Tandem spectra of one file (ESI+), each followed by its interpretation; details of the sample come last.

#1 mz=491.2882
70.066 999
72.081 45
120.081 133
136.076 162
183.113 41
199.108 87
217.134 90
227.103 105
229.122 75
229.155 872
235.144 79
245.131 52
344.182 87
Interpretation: C25H39N4O6+; most likely C25H38N4O6 as [M+H]+. No structure assigned. tR 5.2 min.
Structure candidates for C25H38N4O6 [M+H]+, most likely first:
tyrosyl-l-valyl-l-prolyl-l-leucine, CC(C)CC(NC(=O)C1CCCN1C(=O)C(NC(=O)C(N)Cc1ccc(O)cc1)C(C)C)C(=O)O: 0.18
CCC(C)C(NC(=O)C1CCCN1C(=O)C(NC(=O)C(N)Cc1ccc(O)cc1)C(C)C)C(=O)O (in silico): 0.03
something else: 0.79
Peaks:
70.066 C4H8N+
72.081 C4H10N+
120.081 C8H10N+
136.076 C8H10NO+
183.113 C9H15N2O2+
199.108 C9H15N2O3+
217.134 C13H17N2O+
227.103 C10H15N2O4+
229.122 C15H17O2+
229.155 C11H21N2O3+
235.144 C13H19N2O2+
344.182 C15H26N3O6+

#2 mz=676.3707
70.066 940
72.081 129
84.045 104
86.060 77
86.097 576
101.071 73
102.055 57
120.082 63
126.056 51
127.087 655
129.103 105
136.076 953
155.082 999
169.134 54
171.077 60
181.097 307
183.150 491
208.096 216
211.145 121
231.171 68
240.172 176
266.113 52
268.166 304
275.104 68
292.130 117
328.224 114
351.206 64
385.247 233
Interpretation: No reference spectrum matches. No formula scored well. Fragments with one fitting formula: 171.077 C7H11N2O3+, 155.082 C7H11N2O2+, 136.076 C8H10NO+, 129.103 C6H13N2O+, 127.087 C6H11N2O+, 102.055 C4H8NO2+, 101.071 C4H9N2O+, 86.097 C5H12N+, 86.060 C4H8NO+, 84.045 C4H6NO+, 70.066 C4H8N+. tR 5.2 min.

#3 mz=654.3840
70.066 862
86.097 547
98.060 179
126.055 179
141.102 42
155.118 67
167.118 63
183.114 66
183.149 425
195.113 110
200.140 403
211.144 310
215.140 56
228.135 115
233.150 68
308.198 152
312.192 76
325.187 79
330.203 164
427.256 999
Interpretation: Tentatively CCC(C)C(NC(=O)C(N)CC(N)=O)C(=O)N1CCCC1C(=O)N1CCCC1C(=O)NC(CC(C)C)C(=O)NC(C(=O)O)C(C)O or a related isomer (C30H51N7O9, [M+H]+). Class: Polypeptides. tR 5.3 min.
Structure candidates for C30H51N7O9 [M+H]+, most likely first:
CCC(C)C(NC(=O)C(N)CC(N)=O)C(=O)N1CCCC1C(=O)N1CCCC1C(=O)NC(CC(C)C)C(=O)NC(C(=O)O)C(C)O: 0.52
CC(C)CC(NC(=O)C1CCCN1C(=O)C1CCCN1C(=O)C(CC(C)C)NC(=O)C(N)CC(N)=O)C(=O)NC(C(=O)O)C(C)O: 0.06
CCC(C)C(NC(=O)C1CCCN1C(=O)C1CCCN1C(=O)C(NC(=O)C(N)CC(N)=O)C(C)CC)C(=O)NC(C(=O)O)C(C)O (in silico): 0.03
something else: 0.39
Peaks:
70.066 C4H8N+
86.097 C5H12N+
98.060 C5H8NO+
126.055 C6H8NO2+
141.102 C7H13N2O+
155.118 C8H15N2O+
167.118 C9H15N2O+
183.114 C9H15N2O2+
183.149 C10H19N2O+
195.113 C10H15N2O2+
200.140 C9H18N3O2+
211.144 C11H19N2O2+
215.140 C10H19N2O3+
228.135 C10H18N3O3+
233.150 C10H21N2O4+
308.198 C16H26N3O3+
312.192 C15H26N3O4+
325.187 C15H25N4O4+
427.256 C20H35N4O6+

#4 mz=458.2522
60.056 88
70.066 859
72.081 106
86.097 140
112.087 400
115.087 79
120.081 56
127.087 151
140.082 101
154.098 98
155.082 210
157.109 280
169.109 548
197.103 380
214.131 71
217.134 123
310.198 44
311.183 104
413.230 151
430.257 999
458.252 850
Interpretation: Best ion formula, uncertain: C22H32N7O4+. Class: Carboxylic acids and derivatives. tR 5.3 min.
Structure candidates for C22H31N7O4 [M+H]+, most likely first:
N=C(N)NCCCC1NC(=O)CNC(=O)C2CCCN2C(=O)C(Cc2ccccc2)NC1=O (in silico): 0.08
N=C(N)NCCCC1NC(=O)C(Cc2ccccc2)NC(=O)C2CCCN2C(=O)CNC1=O (in silico): 0.04
something else: 0.88
Peaks:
70.066 C4H8N+
72.081 C4H10N+
86.097 C5H12N+
112.087 C5H10N3+
115.087 C5H11N2O+
120.081 C8H10N+
127.087 C6H11N2O+
140.082 C6H10N3O+
154.098 C7H12N3O+
155.082 C7H11N2O2+
157.109 C6H13N4O+
169.109 C7H13N4O+
197.103 C8H13N4O2+
214.131 C8H16N5O2+
217.134 C13H17N2O+
310.198 C13H24N7O2+
311.183 C13H23N6O3+
413.230 C21H29N6O3+ (CH3NO lost)
430.257 C21H32N7O3+ (CO lost)
458.252 C22H32N7O4+ precursor

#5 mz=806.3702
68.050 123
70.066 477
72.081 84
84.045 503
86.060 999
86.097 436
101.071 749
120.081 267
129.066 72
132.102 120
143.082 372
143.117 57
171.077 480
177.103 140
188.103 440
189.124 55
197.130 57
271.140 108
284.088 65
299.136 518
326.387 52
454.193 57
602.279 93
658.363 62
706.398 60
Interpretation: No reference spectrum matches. No formula scored well. Fragments with one fitting formula: 171.077 C7H11N2O3+, 143.082 C6H11N2O2+, 132.102 C6H14NO2+, 129.066 C5H9N2O2+, 120.081 C8H10N+, 101.071 C4H9N2O+, 86.097 C5H12N+, 86.060 C4H8NO+, 84.045 C4H6NO+, 72.081 C4H10N+, 70.066 C4H8N+, 68.050 C4H6N+. tR 5.3 min.

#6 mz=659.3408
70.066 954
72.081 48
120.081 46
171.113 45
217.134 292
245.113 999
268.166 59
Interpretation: [M+H]+ of C32H46N6O9; probably CC(NC(=O)C(N)C(C)C)C(=O)N1CCCC1C(=O)NC(Cc1ccccc1)C(=O)N1CCCC1C(=O)NC(CCC(=O)O)C(=O)O or a near isomer. Class: Carboxylic acids and derivatives. tR 5.4 min.
Structure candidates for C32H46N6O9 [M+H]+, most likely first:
CC(NC(=O)C(N)C(C)C)C(=O)N1CCCC1C(=O)NC(Cc1ccccc1)C(=O)N1CCCC1C(=O)NC(CCC(=O)O)C(=O)O: 0.74
something else: 0.26
Peaks:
70.066 C4H8N+
72.081 C4H10N+
120.081 C8H10N+
171.113 C8H15N2O2+
217.134 C13H17N2O+
245.113 C10H17N2O5+
268.166 C13H22N3O3+

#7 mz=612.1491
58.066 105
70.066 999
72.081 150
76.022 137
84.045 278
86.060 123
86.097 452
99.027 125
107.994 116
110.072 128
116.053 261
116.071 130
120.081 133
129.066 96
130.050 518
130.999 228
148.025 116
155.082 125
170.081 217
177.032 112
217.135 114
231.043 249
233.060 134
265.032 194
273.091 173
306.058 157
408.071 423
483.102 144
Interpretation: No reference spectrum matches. No formula scored well. Fragments with one fitting formula: 170.081 C8H12NO3+, 155.082 C7H11N2O2+, 130.050 C5H8NO3+, 129.066 C5H9N2O2+, 120.081 C8H10N+, 116.071 C5H10NO2+, 110.072 C5H8N3+, 86.097 C5H12N+, 86.060 C4H8NO+, 84.045 C4H6NO+, 72.081 C4H10N+, 70.066 C4H8N+, 58.066 C3H8N+. tR 5.4 min.

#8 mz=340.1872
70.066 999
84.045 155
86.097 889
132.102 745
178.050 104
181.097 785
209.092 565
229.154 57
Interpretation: Tentatively CCC(C)C(NC(=O)C1CCC(=O)N1)C(=O)N1CCCC1C(=O)O or a related isomer (C16H25N3O5, [M+H]+). tR 5.4 min.
Structure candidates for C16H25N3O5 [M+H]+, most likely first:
CCC(C)C(NC(=O)C1CCC(=O)N1)C(=O)N1CCCC1C(=O)O: 0.06
CC(C)CC(NC(=O)C1CCCN1C(=O)C1CCC(=O)N1)C(=O)O (in silico): 0.03
CCC(C)C(NC(=O)C1CCCN1C(=O)C1CCC(=O)N1)C(=O)O (in silico): 0.03
something else: 0.88
Peaks:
70.066 C4H8N+
84.045 C4H6NO+
86.097 C5H12N+
132.102 C6H14NO2+
178.050 C9H8NO3+
181.097 C9H13N2O2+
209.092 C10H13N2O3+
229.154 C11H21N2O3+

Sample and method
Sample origin: Bacteroides thetaiotaomicron
MS platform: Q Exactive
Study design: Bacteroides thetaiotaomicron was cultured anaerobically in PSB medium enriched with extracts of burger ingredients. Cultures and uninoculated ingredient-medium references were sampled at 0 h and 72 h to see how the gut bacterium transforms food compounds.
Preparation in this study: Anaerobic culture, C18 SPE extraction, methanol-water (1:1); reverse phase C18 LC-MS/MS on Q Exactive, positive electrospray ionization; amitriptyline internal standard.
Run details: treatment: Onions extract; method: C18 reverse phase, positive mode, Q Exactive; strain: VPI-5482; medium: PSB; time: 72 h; extract: C18 SPE, methanol-water (1:1)
Dataset: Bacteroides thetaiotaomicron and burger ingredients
